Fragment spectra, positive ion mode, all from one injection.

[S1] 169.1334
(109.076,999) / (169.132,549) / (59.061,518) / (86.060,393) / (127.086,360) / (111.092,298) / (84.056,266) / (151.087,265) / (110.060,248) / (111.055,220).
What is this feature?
Ion C9H17N2O+, likely [M+H]+ of C9H16N2O; structure open. Elutes at 11.8 min.
Assigned peaks: 59.061: C2H7N2+ | 86.060: C4H8NO+ (loss of C5H9N) | 109.076: C6H9N2+ (loss of C3H8O) | 110.060: C6H8NO+ (loss of C3H9N) | 111.055: C5H7N2O+ (loss of C4H10) | 111.092: C6H11N2+ (loss of C3H6O) | 127.086: C6H11N2O+ (loss of C3H6) | 169.132: precursor

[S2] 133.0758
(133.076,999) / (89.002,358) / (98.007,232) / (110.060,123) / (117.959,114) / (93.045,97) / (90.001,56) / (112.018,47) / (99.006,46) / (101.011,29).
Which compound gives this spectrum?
Ion formula probably C8H9N2+. Another ion of the same compound would help confirm this. Elutes at 11.8 min.

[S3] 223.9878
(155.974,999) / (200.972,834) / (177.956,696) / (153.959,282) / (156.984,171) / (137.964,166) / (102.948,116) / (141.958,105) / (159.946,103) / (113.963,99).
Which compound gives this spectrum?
Likely inorganic or metal-containing ion. Elutes at 11.8 min.

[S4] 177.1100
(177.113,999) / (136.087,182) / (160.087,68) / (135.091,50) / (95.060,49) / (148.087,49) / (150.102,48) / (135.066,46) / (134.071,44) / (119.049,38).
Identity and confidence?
No confident match or formula. Elutes at 11.8 min.

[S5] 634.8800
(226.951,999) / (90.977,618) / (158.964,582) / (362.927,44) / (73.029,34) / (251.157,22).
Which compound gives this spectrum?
Likely inorganic or metal-containing ion. Elutes at 11.8 min.

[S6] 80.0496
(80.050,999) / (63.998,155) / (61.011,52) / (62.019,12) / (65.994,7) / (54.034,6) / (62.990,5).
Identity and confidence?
Ion formula C5H6N+; adduct and structure open. Possibly formed in the source. Elutes at 11.8 min.

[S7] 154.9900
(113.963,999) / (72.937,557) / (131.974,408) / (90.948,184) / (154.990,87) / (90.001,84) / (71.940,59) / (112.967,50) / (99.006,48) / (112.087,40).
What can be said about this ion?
Likely inorganic or metal-containing ion. Elutes at 11.8 min.

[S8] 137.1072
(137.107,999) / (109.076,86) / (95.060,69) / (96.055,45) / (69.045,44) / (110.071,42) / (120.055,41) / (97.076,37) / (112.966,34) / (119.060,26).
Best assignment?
Ion C8H13N2+, likely [M+H]+ of C8H12N2; structure open. Elutes at 11.8 min.

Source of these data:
Source given for the study: food fermentation metagenome
MS platform: Q Exactive
Preparation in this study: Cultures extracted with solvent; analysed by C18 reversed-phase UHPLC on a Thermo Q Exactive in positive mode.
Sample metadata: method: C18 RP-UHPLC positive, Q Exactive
Dataset: cheese cultures - Jan 2018
